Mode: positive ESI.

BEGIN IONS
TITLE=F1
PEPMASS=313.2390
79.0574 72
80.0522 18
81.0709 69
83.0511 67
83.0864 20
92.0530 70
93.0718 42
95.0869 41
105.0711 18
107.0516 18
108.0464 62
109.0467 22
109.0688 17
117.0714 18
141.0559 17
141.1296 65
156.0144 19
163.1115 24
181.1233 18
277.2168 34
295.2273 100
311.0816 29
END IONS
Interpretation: C18H33O4+; most likely C18H32O4 as [M+H]+. No structure assigned. Class: Fatty Acyls. (p = 0.76). Elutes at 178 s.
Peaks: 81.0709: C6H9+; 83.0511: C5H7O+; 83.0864: C6H11+; 93.0718: C7H9+; 95.0869: C7H11+; 105.0711: C8H9+; 107.0516: C7H7O+; 117.0714: C9H9+; 141.0559: C7H9O3+; 141.1296: C9H17O+; 163.1115: C11H15O+; 181.1233: C11H17O2+; 277.2168: C18H29O2+; 295.2273: C18H31O3+

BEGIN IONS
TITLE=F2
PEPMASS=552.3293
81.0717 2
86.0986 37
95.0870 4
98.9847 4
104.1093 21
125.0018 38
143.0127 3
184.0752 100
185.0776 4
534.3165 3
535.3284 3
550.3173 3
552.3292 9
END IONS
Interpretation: Tentatively the lipid PC 18:1;O (C26H50NO9P, [M+H]+). (p = 0.74). Elutes at 166 s.
Peaks: 86.0986: C5H12N+; 104.1093: C5H14NO+; 125.0018: C2H6O4P+; 184.0752: C5H15NO4P+; 552.3292: precursor

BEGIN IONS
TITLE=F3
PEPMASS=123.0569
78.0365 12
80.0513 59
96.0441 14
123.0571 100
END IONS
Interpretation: Likely Nicotinamide, NC(=O)c1cccnc1 (C6H6N2O, [M+H]+). This scan alone may not settle the call. (p = 0.86). Elutes at 172 s.
Peaks: 78.0365: C5H4N+; 80.0513: C5H6N+; 96.0441: C5H6NO+; 123.0571: precursor
Possible structures for C6H6N2O [M+H]+ (probability): Nicotinamide, NC(=O)c1cccnc1 (0.86); not listed (0.14)

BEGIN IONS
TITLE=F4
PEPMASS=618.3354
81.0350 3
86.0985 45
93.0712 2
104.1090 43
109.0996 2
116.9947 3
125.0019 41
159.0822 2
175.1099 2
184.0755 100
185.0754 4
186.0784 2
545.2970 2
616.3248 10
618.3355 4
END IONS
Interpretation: Tentative composition C30H51NO10P+. What was isolated is the M+2 isotope of that ion. (p = 0.61). Elutes at 167 s.

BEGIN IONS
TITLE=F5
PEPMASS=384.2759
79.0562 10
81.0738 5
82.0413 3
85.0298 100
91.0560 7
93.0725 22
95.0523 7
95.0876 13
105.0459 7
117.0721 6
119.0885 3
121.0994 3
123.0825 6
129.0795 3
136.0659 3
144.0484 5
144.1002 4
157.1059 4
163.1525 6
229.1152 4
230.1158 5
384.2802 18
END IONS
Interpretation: Tentative composition C21H38NO5+. Class: Fatty Acyls. (p = 0.70). Elutes at 172 s.
Peaks: 79.0562: C6H7+; 85.0298: C4H5O2+; 91.0560: C7H7+; 93.0725: C7H9+; 95.0876: C7H11+; 117.0721: C9H9+; 123.0825: C8H11O+; 384.2802: precursor

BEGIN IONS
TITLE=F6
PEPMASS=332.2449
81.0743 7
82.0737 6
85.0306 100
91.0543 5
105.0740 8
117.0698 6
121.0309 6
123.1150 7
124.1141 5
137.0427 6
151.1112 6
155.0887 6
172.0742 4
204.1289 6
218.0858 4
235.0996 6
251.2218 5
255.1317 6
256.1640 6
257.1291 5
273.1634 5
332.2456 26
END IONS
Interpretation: Tentative composition C17H34NO5+. This scan alone may not settle the call. (p = 0.77). Elutes at 162 s.
Peaks: 85.0306: C4H5O2+; 91.0543: C7H7+; 117.0698: C9H9+; 121.0309: C7H5O2+; 124.1141: C8H14N+; 155.0887: C12H11+; 332.2456: precursor

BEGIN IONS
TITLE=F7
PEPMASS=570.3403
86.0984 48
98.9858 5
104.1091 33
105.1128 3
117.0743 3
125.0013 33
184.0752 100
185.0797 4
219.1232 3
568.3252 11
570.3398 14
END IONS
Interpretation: Fragments with one fitting formula: 104.1091 C5H14NO+, 86.0984 C5H12N+. Elutes at 160 s.

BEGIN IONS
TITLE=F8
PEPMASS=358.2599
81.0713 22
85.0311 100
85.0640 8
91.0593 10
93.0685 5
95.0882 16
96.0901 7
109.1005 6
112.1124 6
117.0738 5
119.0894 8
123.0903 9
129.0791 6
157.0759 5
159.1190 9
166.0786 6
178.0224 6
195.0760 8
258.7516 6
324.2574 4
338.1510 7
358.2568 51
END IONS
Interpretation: Fragments with one fitting formula: 112.1124 C7H14N+, 95.0882 C7H11+, 85.0311 C4H5O2+, 81.0713 C6H9+. Elutes at 167 s.

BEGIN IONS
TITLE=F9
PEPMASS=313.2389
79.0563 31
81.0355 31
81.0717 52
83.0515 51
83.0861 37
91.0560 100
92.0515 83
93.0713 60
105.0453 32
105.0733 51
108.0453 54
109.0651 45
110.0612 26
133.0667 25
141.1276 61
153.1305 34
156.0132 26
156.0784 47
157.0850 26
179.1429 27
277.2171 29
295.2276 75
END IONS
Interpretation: C18H33O4+; most likely C18H32O4 as [M+H]+. No structure assigned. (p = 0.84). Elutes at 180 s.
Peaks: 79.0563: C6H7+; 81.0355: C5H5O+; 81.0717: C6H9+; 83.0515: C5H7O+; 83.0861: C6H11+; 91.0560: C7H7+; 93.0713: C7H9+; 109.0651: C7H9O+; 133.0667: C9H9O+; 141.1276: C9H17O+; 153.1305: C10H17O+; 179.1429: C12H19O+; 277.2171: C18H29O2+; 295.2276: C18H31O3+

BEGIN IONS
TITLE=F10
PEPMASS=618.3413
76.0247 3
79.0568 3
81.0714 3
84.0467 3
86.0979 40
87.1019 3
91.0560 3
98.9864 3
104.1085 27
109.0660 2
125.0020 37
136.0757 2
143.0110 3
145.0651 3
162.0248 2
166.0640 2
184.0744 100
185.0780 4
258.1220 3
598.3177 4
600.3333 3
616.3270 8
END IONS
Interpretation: C30H53NO10P+; most likely C30H52NO10P as [M+H]+. No structure assigned. (p = 0.73). Elutes at 166 s.
Peaks: 86.0979: C5H12N+; 104.1085: C5H14NO+; 125.0020: C2H6O4P+; 184.0744: C5H15NO4P+

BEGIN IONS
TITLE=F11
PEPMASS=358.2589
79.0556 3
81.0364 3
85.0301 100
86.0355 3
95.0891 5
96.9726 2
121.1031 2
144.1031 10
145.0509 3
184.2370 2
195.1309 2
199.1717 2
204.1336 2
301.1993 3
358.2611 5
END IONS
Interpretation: C19H36NO5+; most likely C19H35NO5 as [M+H]+. No structure assigned. (p = 0.88). Elutes at 169 s.
Peaks: 85.0301: C4H5O2+; 144.1031: C7H14NO2+; 358.2611: precursor

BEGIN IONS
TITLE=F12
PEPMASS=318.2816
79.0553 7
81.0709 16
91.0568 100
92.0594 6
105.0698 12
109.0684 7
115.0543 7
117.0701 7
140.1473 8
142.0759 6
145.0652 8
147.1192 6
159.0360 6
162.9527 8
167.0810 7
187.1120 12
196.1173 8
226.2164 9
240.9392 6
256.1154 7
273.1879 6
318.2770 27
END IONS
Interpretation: Tentative composition C21H36NO+. (p = 0.57). Elutes at 176 s.
Peaks: 79.0553: C6H7+; 81.0709: C6H9+; 91.0568: C7H7+; 105.0698: C8H9+; 115.0543: C9H7+; 117.0701: C9H9+; 145.0652: C10H9O+; 147.1192: C11H15+; 226.2164: C14H28NO+

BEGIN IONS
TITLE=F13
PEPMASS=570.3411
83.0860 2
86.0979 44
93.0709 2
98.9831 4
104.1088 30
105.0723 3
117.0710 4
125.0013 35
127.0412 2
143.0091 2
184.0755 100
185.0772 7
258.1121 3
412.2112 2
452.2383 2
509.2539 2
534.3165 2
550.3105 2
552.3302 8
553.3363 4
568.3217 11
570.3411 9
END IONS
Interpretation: Fragments with one fitting formula: 104.1088 C5H14NO+, 86.0979 C5H12N+. Elutes at 161 s.

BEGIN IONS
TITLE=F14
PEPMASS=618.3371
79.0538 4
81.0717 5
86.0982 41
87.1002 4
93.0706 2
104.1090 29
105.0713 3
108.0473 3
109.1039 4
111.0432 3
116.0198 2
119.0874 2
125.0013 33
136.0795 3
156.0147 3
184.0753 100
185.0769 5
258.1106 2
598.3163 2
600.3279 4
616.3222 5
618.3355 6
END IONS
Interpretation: C30H53NO10P+; most likely C30H52NO10P as [M+H]+. No structure assigned. Class: Glycerophospholipids. (p = 0.73). Elutes at 164 s.
Peaks: 79.0538: C6H7+; 81.0717: C6H9+; 86.0982: C5H12N+; 104.1090: C5H14NO+; 125.0013: C2H6O4P+; 184.0753: C5H15NO4P+

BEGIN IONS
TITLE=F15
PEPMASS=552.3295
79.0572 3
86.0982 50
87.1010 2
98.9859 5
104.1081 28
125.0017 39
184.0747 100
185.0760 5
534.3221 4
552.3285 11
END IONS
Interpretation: Tentatively the lipid PC 18:1;O (C26H50NO9P, [M+H]+). (p = 0.75). Elutes at 168 s.
Peaks: 86.0982: C5H12N+; 98.9859: H4O4P+; 104.1081: C5H14NO+; 125.0017: C2H6O4P+; 184.0747: C5H15NO4P+; 534.3221: C26H49NO8P+

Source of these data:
Organism: Mus musculus
Mass spectrometer: maXis
Health: uninfected control
Material: heart tissue
Title: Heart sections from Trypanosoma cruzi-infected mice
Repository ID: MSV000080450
